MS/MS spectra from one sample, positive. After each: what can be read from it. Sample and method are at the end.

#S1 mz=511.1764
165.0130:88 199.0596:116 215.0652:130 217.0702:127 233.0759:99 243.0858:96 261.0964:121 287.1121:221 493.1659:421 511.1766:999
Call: Precursor loses H2O to 493.1659. Ranked ion formulas (unconfirmed): C19H31N2O14+ 0.71; C21H36O10PS+ 0.09. If C19H31N2O14+: main product ions: 493.1659 C19H29N2O13+, 287.1121 C13H19O7+, 261.0964 C11H17O7+, 243.0858 C11H15O6+, 233.0759 C8H13N2O6+, 217.0702 C9H13O6+, 215.0652 C8H11N2O5+, 199.0596 C9H11O5+, 165.0130 C3H5N2O6+. Retention 1.5 min.

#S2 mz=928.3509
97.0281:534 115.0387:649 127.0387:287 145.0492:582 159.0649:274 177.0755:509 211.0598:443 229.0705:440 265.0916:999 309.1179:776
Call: Low-mass fragments fit 159.0649 C7H11O4+, 145.0492 C6H9O4+, 127.0387 C6H7O3+, 115.0387 C5H7O3+, 97.0281 C5H5O2+. Retention 1.6 min.

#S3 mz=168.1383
69.0696:80[C5H9+ (C5H9NO lost)] 96.0441:192[C5H6NO+ (C5H12 lost)] 98.0597:209[C5H8NO+ (C5H10 lost)] 110.0962:317[C7H12N+ (C3H6O lost)] 122.0598:81 126.0547:203 138.0547:158 140.0703:95 150.0548:86 168.1381:999[precursor]
Call: Likely formula C10H17NO ([M+H]+, ion C10H18NO+). (p = 0.75). Retention 1.6 min.

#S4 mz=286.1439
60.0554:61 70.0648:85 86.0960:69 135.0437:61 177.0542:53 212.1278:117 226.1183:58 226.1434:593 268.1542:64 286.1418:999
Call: Likely formula C17H19NO3 ([M+H]+, ion C17H20NO3+). Retention 1.6 min.

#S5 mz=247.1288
55.0541:41[C4H7+] 72.0805:999[C4H10N+ valine immonium] 84.0441:592[C4H6NO+] 102.0547:33 118.0859:545[C5H12NO2+ (piece *NC(C(=O)O)C(C)C)] 130.0497:173[C5H8NO3+ (piece *C(=O)CCC(N)C(=O)O)] 156.1017:60[C8H14NO2+ (C2H5NO3 lost)] 184.0965:258[C9H14NO3+ (CH5NO2 lost)] 230.1019:140[C10H16NO5+ (NH3 lost)] 247.1288:97[precursor]
Call: [M+H]+ of C10H18N2O5, probably gamma-glutamylvaline, CC(C)C(NC(=O)CCC(N)C(=O)O)C(=O)O. Likely class: Carboxylic acids and derivatives. (p = 0.71). Retention 1.6 min.
Possible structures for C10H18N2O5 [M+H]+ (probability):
- gamma-glutamylvaline, CC(C)C(NC(=O)CCC(N)C(=O)O)C(=O)O, p=0.71
- 2-amino-5-[[(1S)-1-carboxybutyl]amino]-5-oxopentanoic acid, CCCC(NC(=O)CCC(N)C(=O)O)C(=O)O, p=0.04
- none of these, p=0.25

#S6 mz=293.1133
135.0797:84[C9H11O+] 177.0902:69[C11H13O2+] 203.1171:63[C12H15N2O+ (C2H2O4 lost)] 231.1116:165[C13H15N2O2+ (CH2O3 lost)] 247.1066:93[C13H15N2O3+ (CH2O2 lost)] 249.1221:244[C13H17N2O3+ (CO2 lost)] 275.1013:234[C14H15N2O4+ (H2O lost)] 275.1378:138 275.1744:73 293.1120:999[precursor]
Call: Likely formula C14H16N2O5 ([M+H]+, ion C14H17N2O5+). (p = 0.85). Retention 1.6 min.

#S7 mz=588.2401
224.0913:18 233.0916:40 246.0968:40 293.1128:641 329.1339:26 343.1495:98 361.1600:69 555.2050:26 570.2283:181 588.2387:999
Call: Precursor loses H2O to 570.2283. Ranked ion formulas (unconfirmed): C25H38N3O13+ 0.38. Retention 1.6 min.

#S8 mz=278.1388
70.0646:648[C4H8N+] 206.1277:508 216.1371:797[C14H18NO+ (CH2O3 lost)] 220.0955:663[C12H14NO3+ (C3H6O lost)] 220.1322:463[C13H18NO2+ (C2H2O2 lost)] 234.1110:549 234.1474:945[C14H20NO2+ (CO2 lost)] 248.0903:795[C13H14NO4+ (C2H6 lost)] 262.1057:942 262.1423:999
Call: Composition C15H20NO4+; not identified further. (p = 0.98). Retention 1.7 min.

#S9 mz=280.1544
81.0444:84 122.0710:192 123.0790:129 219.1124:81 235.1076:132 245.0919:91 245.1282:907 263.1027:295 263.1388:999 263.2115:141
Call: Reads as metal adduct ion. (p = 0.63). Retention 1.7 min.

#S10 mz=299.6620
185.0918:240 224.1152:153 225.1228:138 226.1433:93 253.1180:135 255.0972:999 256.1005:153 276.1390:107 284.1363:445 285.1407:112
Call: No annotation. Retention 1.7 min.

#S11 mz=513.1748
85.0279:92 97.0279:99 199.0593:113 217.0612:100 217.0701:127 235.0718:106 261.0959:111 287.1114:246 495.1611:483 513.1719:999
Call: Low-mass fragments fit 97.0279 C5H5O2+, 85.0279 C4H5O2+. Retention 1.7 min.

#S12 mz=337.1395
74.0597:412[C3H8NO+] 84.0440:284[C4H6NO+] 98.0596:269[C5H8NO+] 101.0594:299[C5H9O2+] 118.0858:306[C5H12NO2+] 144.1016:486[C7H14NO2+] 146.0809:835[C6H12NO3+] 160.0965:414[C7H14NO3+] 306.1545:999 320.1690:487
Call: Best ion formula, uncertain: C16H21N2O6+. (p = 0.57). Retention 1.7 min.
Possible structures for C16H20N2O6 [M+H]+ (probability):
- CCOC(=O)c1cccc(NC(=O)NC2COC3C(O)COC23)c1, p=0.32
- CCOC(=O)c1cccc(NC(=O)OC2COC3C(N)COC23)c1, p=0.05
- none of these, p=0.63

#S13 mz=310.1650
60.0441:19[C2H6NO+] 87.0435:19[C4H7O2+] 102.0544:44[C4H8NO2+] 264.1218:27[C14H18NO4+ (C2H6O lost)] 278.1220:51 292.1165:56 292.1528:50[C16H22NO4+ (H2O lost)] 292.1888:21 293.1125:25 310.1635:999[precursor]
Call: Best ion formula, uncertain: C16H24NO5+. This scan alone may not settle the call. (p = 0.75). Retention 1.7 min.

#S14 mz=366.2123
83.0488:112[C5H7O+] 85.0281:102[C4H5O2+] 88.0754:192[C4H10NO+] 111.0437:110[C6H7O2+] 129.0543:146[C6H9O3+] 132.1015:140[C6H14NO2+] 156.1017:147[C8H14NO2+] 174.1121:322[C8H16NO3+] 188.1277:216[C9H18NO3+] 366.2121:999[precursor]
Call: Likely formula C16H31NO8 ([M+H]+, ion C16H32NO8+). (p = 0.85). Retention 1.7 min.

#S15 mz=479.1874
84.0442:31 96.0442:22 98.0598:36 126.0548:262[C6H8NO2+] 138.0548:999[C7H8NO2+] 144.0653:205[C6H10NO3+] 168.0653:420[C8H10NO3+] 186.0758:482[C8H12NO4+] 204.0863:947[C8H14NO5+] 276.1074:56[C11H18NO7+]
Call: [M+H-H2O]+ of C19H32N2O13; probably (NAG)(NAM)-None, CC(=O)NC1C(OC2C(CO)OC(O)C(NC(C)=O)C2OC(C)C(=O)O)OC(CO)C(O)C1O or a near isomer. Likely class: Organooxygen compounds. (p = 0.82). Retention 1.7 min.
Possible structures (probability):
- (NAG)(NAM)-None, CC(=O)NC1C(OC2C(CO)OC(O)C(NC(C)=O)C2OC(C)C(=O)O)OC(CO)C(O)C1O as [M+H-H2O]+, p=0.48
- (NAG)(anNAM)-None, CC(=O)NC1C(OC2C3COC(O3)C(NC(C)=O)C2OC(C)C(=O)O)OC(CO)C(O)C1O as [M+H]+, p=0.07
- beta-MurNAc-(1->4)-GlcpNAc, CC(=O)NC1C(O)OC(CO)C(OC2OC(CO)C(O)C(OC(C)C(=O)O)C2NC(C)=O)C1O as [M+H-H2O]+, p=0.07
- CC(=O)NC1C(OC(=O)C(C)OC2C(O)C(CO)OC(O)C2NC(C)=O)OC(CO)C(O)C1O as [M+H-H2O]+, p=0.03
- none of these, p=0.35

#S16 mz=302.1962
84.0806:54[C5H10N+ tetrahydropyridinium (piperidine type)] 85.0646:84[C5H9O+] 102.0912:89[C5H12NO+] 123.1167:71[C9H15+] 145.0495:220[C6H9O4+ (piece *CCOC(=O)CCC(=O)O)] 160.1120:33 162.0760:257[C6H12NO4+] 202.1073:832[C9H16NO4+] 203.0813:51 302.1957:999[precursor]
Call: [M+H]+ of C15H27NO5, probably CC1(C)CC(O)CC(C)(C)N1CCOC(=O)CCC(=O)O. (p = 0.72). Retention 1.8 min.
Possible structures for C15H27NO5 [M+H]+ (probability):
- CC1(C)CC(O)CC(C)(C)N1CCOC(=O)CCC(=O)O, p=0.72
- none of these, p=0.28

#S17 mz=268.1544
176.1066:43[C11H14NO+ (C3H8O3 lost)] 194.1173:43[C11H16NO2+ (C3H6O2 lost)] 204.1016:51[C12H14NO2+ (C2H8O2 lost)] 208.1328:30[C12H18NO2+ (C2H4O2 lost)] 222.1120:43[C12H16NO3+ (C2H6O lost)] 222.1485:33[C13H20NO2+ (CH2O2 lost)] 232.0963:33 250.1069:166 250.1434:57[C14H20NO3+ (H2O lost)] 268.1539:999[precursor]
Call: Best ion formula, uncertain: C14H22NO4+. (p = 0.80). Retention 1.8 min.

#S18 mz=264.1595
84.0441:40[C4H6NO+] 126.0547:55[C6H8NO2+] 138.0547:48[C7H8NO2+] 154.0496:27[C7H8NO3+] 196.0966:73[C10H14NO3+ (C5H8 lost)] 204.1015:26[C12H14NO2+ (C3H8O lost)] 218.1173:47[C13H16NO2+ (C2H6O lost)] 246.1121:124 246.1486:40[C15H20NO2+ (H2O lost)] 264.1591:999[precursor]
Call: Best ion formula, uncertain: C15H22NO3+. (p = 0.89). Retention 1.8 min.

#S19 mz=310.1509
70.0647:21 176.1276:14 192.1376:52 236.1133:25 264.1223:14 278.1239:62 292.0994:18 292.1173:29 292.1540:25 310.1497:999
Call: Reads as metal adduct ion. (p = 0.56). Retention 1.9 min.

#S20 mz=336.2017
70.0649:57[C4H8N+] 99.0438:63[C5H7O2+] 144.1017:136[C7H14NO2+] 162.1123:999[C7H16NO3+] 256.1332:46 304.1753:394[C14H26NO6+ (CH4O lost)] 318.1339:48 318.1704:82 319.1288:109 336.2008:691[precursor]
Call: Best ion formula, uncertain: C15H30NO7+. (p = 0.78). Retention 1.9 min.

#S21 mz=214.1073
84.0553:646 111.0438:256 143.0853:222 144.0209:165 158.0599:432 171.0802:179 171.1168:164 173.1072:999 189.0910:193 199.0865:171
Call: Composition C10H16NO4+; not identified further. This scan alone may not settle the call. Some main peaks are unassigned, so the spectrum may be mixed. Retention 1.9 min.

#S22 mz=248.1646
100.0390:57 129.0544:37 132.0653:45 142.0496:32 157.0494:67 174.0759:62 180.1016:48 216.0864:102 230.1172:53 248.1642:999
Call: Composition C15H22NO2+; not identified further. This scan alone may not settle the call. Retention 1.9 min.

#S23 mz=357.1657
163.0857:30[C9H11N2O+] 251.1015:40[C12H15N2O4+] 282.1196:83[C13H18N2O5+•] 283.1276:89[C13H19N2O5+ (C3H6O2 lost)] 297.1431:94[C14H21N2O5+ (C2H4O2 lost)] 310.1143:112[C14H18N2O6+•] 311.1222:104[C14H19N2O6+ (C2H6O lost)] 339.1544:29[C16H23N2O6+ (H2O lost)] 342.1406:47[C15H22N2O7+•] 357.1642:999[precursor]
Call: Best ion formula, uncertain: C16H25N2O7+. (p = 0.55). Retention 1.9 min.

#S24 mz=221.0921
130.0649:313[C9H8N+ (C2H5NO3 lost)] 132.0441:260[C8H6NO+ (C3H7NO2 lost)] 157.0758:175[C10H9N2+ (CH2O2 + H2O lost)] 158.0598:580[C10H8NO+ (CH5NO2 lost)] 161.0707:123[C9H9N2O+ (C2H4O2 lost)] 175.0863:999[C10H11N2O+ (CH2O2 lost)] 179.0813:116[C9H11N2O2+ (C2H2O lost)] 203.0812:194[C11H11N2O2+ (H2O lost)] 203.1175:131 221.0918:497[precursor]
Call: [M+H]+ of C11H12N2O3; best candidate, uncertain: Oxindolylalanine, NC(CC1C(=O)Nc2ccccc21)C(=O)O. (p = 0.60). Retention 1.9 min.
Possible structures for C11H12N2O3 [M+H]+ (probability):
- Oxindolylalanine, NC(CC1C(=O)Nc2ccccc21)C(=O)O, p=0.60
- O=C(O)C1CC2c3ccccc3NOC2N1, p=0.04
- 2-(3-amino-2-oxo-3,4-dihydro-1H-quinolin-4-yl)acetic acid, NC1C(=O)Nc2ccccc2C1CC(=O)O, p=0.04
- O=C(O)C1CC2(O)c3ccccc3NC2N1, p=0.03
- none of these, p=0.29

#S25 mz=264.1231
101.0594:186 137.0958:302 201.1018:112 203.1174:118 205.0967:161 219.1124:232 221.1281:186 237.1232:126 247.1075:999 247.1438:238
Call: Composition C14H18NO4+; not identified further. This scan alone may not settle the call. Some main peaks are unassigned, so the spectrum may be mixed. Retention 1.9 min.

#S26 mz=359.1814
72.0805:18[C4H10N+] 138.0547:27[C7H8NO2+] 144.0653:18[C6H10NO3+] 161.0920:14[C6H13N2O3+] 186.0996:36 227.1387:141[C11H19N2O3+] 271.1286:147[C12H19N2O5+ (C4H8O2 lost)] 300.1678:85[C14H24N2O5+•] 344.1577:59[C15H24N2O7+•] 359.1812:999[precursor]
Call: Likely formula C16H26N2O7 ([M+H]+, ion C16H27N2O7+). (p = 0.72). Retention 2.0 min.

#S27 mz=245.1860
69.0696:107[C5H9+] 79.0539:59[C6H7+] 96.0804:94[C6H10N+] 97.0644:39 114.0910:999[C6H12NO+ (piece *C(=O)CCCCCN)] 115.0750:36 132.1016:222[C6H14NO2+ (piece *NCCCCCC(=O)O)] 227.1751:127[C12H23N2O2+ (H2O lost)] 228.1591:605[C12H22NO3+ (NH3 lost)] 245.1857:604[precursor]
Call: [M+H]+ of C12H24N2O3, probably N-(6-aminohexanoyl)-6-aminohexanoic acid, NCCCCCC(=O)NCCCCCC(=O)O. Likely class: Fatty Acyls. (p = 0.74). Retention 2.0 min.
Possible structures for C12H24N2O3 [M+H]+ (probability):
- N-(6-aminohexanoyl)-6-aminohexanoic acid, NCCCCCC(=O)NCCCCCC(=O)O, p=0.74
- none of these, p=0.26

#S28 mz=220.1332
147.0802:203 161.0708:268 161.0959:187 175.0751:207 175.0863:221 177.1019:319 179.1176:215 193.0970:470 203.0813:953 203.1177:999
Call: Best ion formula, uncertain: C13H18NO2+. This scan alone may not settle the call. Some main peaks are unassigned, so the spectrum may be mixed. Retention 2.0 min.

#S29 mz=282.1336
134.0959:212[C9H12N+] 182.1169:200[C10H16NO2+] 208.1325:125[C12H18NO2+ (C2H2O3 lost)] 222.1480:191 236.1270:196[C13H18NO3+ (CH2O2 lost)] 264.0859:248 264.1220:255[C14H18NO4+ (H2O lost)] 264.1415:115 264.1587:606 282.1324:999[precursor]
Call: Likely formula C14H19NO5 ([M+H]+, ion C14H20NO5+). (p = 0.85). Retention 2.1 min.

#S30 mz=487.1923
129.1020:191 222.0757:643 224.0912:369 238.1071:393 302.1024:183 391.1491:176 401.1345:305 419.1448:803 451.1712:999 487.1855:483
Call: Precursor loses 2 H2O to 451.1712. Ranked ion formulas (unconfirmed): C21H31N2O11+ 0.63. If C21H31N2O11+: fragments: 451.1712 C21H27N2O9+, 419.1448 C20H23N2O8+, 401.1345 C20H21N2O7+, 391.1491 C19H23N2O7+, 238.1071 C12H16NO4+, 224.0912 C11H14NO4+, 222.0757 C11H12NO4+, 129.1020 C6H13N2O+. Retention 2.1 min.

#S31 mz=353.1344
88.0754:120[C4H10NO+] 160.0966:280[C7H14NO3+] 161.1000:206 164.0703:95[C9H10NO2+] 174.1122:99[C8H16NO3+] 321.1083:142[C15H17N2O6+ (CH4O lost)] 321.1736:91 335.1239:404[C16H19N2O6+ (H2O lost)] 335.1608:160 353.1347:999[precursor]
Call: Best ion formula, uncertain: C16H21N2O7+. (p = 0.81). Retention 2.1 min.

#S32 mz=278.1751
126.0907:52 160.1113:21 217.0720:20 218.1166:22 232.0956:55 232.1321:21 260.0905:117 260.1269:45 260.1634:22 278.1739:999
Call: Best ion formula, uncertain: C16H24NO3+. Retention 2.1 min.

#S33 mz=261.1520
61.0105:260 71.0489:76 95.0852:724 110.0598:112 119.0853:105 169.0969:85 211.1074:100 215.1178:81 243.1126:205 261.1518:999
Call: Low-mass fragments fit 95.0852 C7H11+, 71.0489 C4H7O+. Ranked ion formulas (unconfirmed): C13H25O3S+ 0.14. Retention 2.1 min.

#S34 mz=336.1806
97.0281:21[C5H5O2+] 101.0594:36[C5H9O2+] 111.0439:20[C6H7O2+] 176.0915:113[C7H14NO4+] 291.1337:25 318.0973:19 318.1478:31 318.1707:39 319.1288:43 336.1805:999[precursor]
Call: Likely formula C18H25NO5 ([M+H]+, ion C18H26NO5+). (p = 0.80). Retention 2.1 min.

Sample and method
Mass spectrometer: Orbitrap Fusion Lumos
Method: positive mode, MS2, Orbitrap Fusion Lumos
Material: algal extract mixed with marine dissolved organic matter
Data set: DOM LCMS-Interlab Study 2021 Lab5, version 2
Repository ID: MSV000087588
